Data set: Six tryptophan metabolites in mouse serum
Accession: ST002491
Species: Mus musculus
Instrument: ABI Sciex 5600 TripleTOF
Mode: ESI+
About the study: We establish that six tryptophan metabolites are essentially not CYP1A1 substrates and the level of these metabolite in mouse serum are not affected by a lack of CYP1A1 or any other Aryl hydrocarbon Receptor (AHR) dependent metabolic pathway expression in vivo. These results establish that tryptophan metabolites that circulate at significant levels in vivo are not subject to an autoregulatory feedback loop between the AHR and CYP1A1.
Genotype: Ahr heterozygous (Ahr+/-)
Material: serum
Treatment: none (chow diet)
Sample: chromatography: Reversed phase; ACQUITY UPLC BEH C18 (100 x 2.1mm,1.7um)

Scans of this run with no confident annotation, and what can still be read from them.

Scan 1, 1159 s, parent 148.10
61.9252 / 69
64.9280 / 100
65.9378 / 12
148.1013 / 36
Likely inorganic or metal-containing ion. This scan alone may not settle the call. Estimated probability 0.78.

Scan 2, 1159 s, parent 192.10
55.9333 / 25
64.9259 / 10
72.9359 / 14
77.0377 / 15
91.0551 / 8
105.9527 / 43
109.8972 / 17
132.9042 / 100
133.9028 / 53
Likely inorganic or metal-containing ion. Estimated probability 0.80.

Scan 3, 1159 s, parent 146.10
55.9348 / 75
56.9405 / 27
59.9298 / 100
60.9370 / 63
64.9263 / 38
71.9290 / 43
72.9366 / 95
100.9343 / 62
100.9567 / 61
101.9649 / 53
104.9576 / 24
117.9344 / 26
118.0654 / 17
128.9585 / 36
Likely inorganic or metal-containing ion. Estimated probability 0.80.
